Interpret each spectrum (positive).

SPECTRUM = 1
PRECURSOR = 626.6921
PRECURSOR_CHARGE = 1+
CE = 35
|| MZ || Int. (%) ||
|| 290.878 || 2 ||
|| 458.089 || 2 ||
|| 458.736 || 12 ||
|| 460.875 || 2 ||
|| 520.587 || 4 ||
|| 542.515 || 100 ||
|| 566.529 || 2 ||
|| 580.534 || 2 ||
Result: Likely inorganic or metal-containing ion. (p = 0.65). It comes off at 11.1 min.

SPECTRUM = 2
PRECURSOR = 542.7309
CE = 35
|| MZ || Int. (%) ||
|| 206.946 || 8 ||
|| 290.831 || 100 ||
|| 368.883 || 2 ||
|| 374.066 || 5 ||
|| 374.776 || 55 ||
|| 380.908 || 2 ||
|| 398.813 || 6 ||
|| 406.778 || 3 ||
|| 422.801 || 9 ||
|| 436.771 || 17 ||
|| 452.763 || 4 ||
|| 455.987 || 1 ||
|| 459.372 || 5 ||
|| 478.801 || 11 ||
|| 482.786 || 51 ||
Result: Likely inorganic or metal-containing ion. (p = 0.65). It comes off at 11.1 min.

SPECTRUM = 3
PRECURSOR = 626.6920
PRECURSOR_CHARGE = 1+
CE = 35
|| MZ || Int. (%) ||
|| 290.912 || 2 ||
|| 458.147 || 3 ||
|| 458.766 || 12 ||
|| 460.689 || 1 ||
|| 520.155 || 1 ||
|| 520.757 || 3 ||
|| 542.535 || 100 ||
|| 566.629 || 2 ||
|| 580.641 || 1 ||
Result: Likely inorganic or metal-containing ion. (p = 0.65). It comes off at 11.1 min.

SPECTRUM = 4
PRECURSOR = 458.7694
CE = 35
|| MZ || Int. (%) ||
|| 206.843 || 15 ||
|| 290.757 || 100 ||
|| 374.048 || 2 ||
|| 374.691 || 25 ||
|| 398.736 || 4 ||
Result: Likely inorganic or metal-containing ion. (p = 0.65). It comes off at 11.1 min.

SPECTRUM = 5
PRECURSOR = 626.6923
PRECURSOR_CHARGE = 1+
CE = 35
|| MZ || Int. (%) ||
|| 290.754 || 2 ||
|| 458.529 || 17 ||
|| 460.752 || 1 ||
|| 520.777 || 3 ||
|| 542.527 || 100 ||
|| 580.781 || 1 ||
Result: Likely inorganic or metal-containing ion. (p = 0.65). It comes off at 11.2 min.

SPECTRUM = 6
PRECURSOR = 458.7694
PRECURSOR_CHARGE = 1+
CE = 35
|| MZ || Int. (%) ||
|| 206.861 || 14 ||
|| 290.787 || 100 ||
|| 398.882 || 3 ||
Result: Likely inorganic or metal-containing ion. A better scan would help confirm this. (p = 0.78). It comes off at 11.2 min.

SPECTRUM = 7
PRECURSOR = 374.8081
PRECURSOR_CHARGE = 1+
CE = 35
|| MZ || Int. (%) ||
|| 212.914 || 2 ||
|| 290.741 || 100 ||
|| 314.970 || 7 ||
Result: Likely inorganic or metal-containing ion. (p = 0.80). It comes off at 11.1 min.

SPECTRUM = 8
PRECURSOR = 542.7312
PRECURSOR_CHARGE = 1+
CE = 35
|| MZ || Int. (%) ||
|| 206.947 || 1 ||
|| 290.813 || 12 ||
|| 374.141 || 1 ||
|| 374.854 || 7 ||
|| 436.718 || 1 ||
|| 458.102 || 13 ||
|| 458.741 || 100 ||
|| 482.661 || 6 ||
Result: Likely inorganic or metal-containing ion. (p = 0.65). It comes off at 11.2 min.

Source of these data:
Listed for the study as a whole: Petroselinum crispum, blank sample
Mass spectrometer: LTQ-FT (Thermo Fisher Scientific)
Sample: organism: Petroselinum crispum; cultivar: Paramount; tissue: shoot; treatment: cultivation shelf grown
Title: LC-MS analysis of parsley
